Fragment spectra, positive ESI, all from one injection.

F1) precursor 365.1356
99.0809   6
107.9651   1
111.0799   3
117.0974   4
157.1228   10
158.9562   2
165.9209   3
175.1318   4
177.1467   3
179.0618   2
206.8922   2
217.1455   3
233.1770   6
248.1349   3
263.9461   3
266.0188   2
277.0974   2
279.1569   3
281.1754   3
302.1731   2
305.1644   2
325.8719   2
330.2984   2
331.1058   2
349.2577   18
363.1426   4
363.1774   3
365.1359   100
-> By mass alone: 157.1228 C9H17O2+, 99.0809 C6H11O+. No confident formula. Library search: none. Elutes at 438 s.

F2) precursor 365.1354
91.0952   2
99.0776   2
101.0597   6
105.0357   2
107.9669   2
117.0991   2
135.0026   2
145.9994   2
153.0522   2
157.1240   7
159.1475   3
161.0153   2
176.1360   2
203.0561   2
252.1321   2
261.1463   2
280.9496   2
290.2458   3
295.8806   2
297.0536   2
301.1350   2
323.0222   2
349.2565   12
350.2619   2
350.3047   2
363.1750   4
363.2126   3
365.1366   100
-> Best ion formula, uncertain: C20H22NaO5+. This ion alone may not settle the call. Elutes at 393 s.

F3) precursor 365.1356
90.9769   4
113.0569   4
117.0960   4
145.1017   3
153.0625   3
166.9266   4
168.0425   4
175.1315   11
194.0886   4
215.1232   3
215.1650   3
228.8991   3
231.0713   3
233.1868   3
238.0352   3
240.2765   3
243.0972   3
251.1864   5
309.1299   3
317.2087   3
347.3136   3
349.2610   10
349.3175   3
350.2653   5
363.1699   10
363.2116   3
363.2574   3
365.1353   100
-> Best ion formula, uncertain: C20H22NaO5+. Elutes at 395 s.

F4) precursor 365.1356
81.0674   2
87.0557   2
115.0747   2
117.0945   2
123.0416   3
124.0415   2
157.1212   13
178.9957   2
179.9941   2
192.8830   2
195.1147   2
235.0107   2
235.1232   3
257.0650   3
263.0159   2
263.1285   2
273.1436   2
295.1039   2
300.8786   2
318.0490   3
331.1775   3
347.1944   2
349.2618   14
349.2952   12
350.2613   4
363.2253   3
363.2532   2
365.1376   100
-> Ion formula C20H22NaO5+; adduct and structure open. This ion alone may not settle the call. Elutes at 391 s.

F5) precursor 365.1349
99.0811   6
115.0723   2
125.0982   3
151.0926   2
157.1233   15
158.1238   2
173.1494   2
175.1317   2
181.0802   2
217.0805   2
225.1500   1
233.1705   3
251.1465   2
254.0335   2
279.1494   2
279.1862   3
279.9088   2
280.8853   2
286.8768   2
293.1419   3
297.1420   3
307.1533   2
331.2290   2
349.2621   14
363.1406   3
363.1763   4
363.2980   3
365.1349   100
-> By mass alone: 157.1233 C9H17O2+, 99.0811 C6H11O+. No confident formula. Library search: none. Elutes at 405 s.

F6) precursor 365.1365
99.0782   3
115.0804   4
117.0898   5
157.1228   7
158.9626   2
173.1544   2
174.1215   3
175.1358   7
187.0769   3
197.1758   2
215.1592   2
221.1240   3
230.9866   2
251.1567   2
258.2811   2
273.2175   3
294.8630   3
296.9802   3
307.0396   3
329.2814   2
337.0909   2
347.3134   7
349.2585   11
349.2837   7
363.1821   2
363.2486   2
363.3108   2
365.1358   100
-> By mass alone: 173.1544 C10H21O2+, 157.1228 C9H17O2+. No confident formula. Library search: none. Elutes at 396 s.

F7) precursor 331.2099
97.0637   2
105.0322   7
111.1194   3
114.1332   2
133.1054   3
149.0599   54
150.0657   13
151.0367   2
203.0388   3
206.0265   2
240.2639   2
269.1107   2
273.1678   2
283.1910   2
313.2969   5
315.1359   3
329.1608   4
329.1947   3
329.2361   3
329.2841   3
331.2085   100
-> Formula candidates: C17H31O6+ (39% of fragment height). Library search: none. Elutes at 416 s.

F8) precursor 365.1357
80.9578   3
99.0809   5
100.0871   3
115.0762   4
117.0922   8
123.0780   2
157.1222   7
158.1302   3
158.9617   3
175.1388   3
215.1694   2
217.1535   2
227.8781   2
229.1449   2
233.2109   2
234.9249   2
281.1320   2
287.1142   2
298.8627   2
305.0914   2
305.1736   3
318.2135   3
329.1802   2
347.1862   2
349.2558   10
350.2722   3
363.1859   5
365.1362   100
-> Best ion formula, uncertain: C20H22NaO5+. The call may need more than this one scan. Elutes at 438 s.

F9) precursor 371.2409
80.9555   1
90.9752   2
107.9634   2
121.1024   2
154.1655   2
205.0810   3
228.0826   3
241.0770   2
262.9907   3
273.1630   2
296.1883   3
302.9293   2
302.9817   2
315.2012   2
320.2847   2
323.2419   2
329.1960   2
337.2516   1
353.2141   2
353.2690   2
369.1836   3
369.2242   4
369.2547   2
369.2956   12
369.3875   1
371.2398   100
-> Precursor loses H2S to 337.2516, C3H6 to 329.1960. No confident formula. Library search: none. Elutes at 460 s.

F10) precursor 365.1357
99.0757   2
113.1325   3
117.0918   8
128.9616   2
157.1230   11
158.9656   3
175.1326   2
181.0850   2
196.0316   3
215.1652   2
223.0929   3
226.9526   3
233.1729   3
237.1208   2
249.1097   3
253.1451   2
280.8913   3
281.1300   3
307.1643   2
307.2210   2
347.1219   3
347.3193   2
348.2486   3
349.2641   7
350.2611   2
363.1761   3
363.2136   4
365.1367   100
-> By mass alone: 157.1230 C9H17O2+, 117.0918 C6H13O2+, 113.1325 C8H17+. No confident formula. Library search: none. Elutes at 445 s.

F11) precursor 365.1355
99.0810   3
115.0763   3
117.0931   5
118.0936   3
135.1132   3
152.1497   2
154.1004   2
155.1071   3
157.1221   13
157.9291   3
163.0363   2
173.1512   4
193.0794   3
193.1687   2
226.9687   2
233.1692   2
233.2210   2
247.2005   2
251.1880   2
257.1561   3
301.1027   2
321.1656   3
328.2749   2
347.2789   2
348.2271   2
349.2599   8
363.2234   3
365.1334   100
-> By mass alone: 155.1071 C9H15O2+, 115.0763 C6H11O2+, 99.0810 C6H11O+. No confident formula. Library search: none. Elutes at 421 s.

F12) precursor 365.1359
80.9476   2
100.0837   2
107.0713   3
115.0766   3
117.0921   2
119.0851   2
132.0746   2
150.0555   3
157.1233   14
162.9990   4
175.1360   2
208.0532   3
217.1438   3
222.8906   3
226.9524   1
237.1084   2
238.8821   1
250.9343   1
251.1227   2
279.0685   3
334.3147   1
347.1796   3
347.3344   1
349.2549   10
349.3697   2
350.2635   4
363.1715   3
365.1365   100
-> By mass alone: 157.1233 C9H17O2+, 119.0851 C9H11+, 117.0921 C6H13O2+. No confident formula. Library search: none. Elutes at 419 s.

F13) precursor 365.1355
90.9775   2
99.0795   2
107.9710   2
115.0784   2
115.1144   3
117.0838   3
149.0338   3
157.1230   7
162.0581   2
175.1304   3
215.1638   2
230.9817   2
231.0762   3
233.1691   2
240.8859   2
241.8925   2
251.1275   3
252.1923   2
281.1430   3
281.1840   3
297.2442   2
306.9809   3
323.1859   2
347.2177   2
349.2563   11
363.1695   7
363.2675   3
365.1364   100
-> Precursor loses C8H13NO5 to 162.0581. By mass alone: 157.1230 C9H17O2+. No confident formula. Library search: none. Elutes at 421 s.

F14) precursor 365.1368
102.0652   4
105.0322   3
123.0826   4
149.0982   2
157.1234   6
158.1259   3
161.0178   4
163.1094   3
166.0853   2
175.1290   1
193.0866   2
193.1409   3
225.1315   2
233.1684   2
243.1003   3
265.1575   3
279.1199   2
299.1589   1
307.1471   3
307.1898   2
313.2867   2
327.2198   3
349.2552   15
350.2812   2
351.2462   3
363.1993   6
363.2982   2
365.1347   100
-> By mass alone: 157.1234 C9H17O2+, 102.0652 C3H8N3O+. No confident formula. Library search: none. Elutes at 403 s.

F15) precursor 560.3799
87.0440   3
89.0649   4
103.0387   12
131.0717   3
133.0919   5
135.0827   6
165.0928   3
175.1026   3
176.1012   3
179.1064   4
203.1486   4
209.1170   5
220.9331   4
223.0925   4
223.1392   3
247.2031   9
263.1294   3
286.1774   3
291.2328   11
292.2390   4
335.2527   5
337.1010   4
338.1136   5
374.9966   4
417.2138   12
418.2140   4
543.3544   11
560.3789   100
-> Precursor loses NH3 to 543.3544. By mass alone: 103.0387 C4H7O3+, 87.0440 C4H7O2+. No confident formula. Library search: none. Elutes at 399 s.

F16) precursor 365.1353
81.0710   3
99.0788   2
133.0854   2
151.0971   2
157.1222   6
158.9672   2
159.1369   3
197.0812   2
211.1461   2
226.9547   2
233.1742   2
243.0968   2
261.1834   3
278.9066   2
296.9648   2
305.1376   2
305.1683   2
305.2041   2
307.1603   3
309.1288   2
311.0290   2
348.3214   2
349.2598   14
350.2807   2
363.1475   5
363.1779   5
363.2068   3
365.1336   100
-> Ion formula C20H22NaO5+; adduct and structure open. This ion alone may not settle the call. Elutes at 393 s.

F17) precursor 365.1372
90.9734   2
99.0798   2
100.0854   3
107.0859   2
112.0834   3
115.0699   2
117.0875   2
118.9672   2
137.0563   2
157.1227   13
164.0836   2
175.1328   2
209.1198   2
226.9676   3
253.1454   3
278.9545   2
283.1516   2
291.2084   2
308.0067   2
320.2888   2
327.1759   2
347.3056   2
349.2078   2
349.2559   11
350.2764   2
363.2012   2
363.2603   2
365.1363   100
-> By mass alone: 157.1227 C9H17O2+, 107.0859 C8H11+. No confident formula. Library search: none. Elutes at 424 s.

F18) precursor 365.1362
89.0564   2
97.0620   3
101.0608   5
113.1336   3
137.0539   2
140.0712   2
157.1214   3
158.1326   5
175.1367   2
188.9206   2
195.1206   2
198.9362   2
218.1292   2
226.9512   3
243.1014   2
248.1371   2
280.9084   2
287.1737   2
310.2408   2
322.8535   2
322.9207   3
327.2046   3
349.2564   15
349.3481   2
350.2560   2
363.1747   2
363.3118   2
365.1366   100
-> By mass alone: 140.0712 C7H10NO2+, 113.1336 C8H17+, 101.0608 C5H9O2+. No confident formula. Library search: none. Elutes at 396 s.

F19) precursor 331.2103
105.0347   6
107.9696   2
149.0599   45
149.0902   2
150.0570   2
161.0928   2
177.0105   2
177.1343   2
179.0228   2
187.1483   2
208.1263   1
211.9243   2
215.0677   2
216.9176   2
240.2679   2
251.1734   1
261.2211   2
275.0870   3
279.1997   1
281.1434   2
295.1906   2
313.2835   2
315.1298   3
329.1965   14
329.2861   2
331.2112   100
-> Formula candidates: C17H31O6+ (39% of fragment height). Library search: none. Elutes at 428 s.

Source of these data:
MS platform: maXis
Preparation in this study: Skin swabs extracted and analysed by untargeted LC-MS/MS on a maXis QTOF instrument.
This injection: run type: pooled QC
Data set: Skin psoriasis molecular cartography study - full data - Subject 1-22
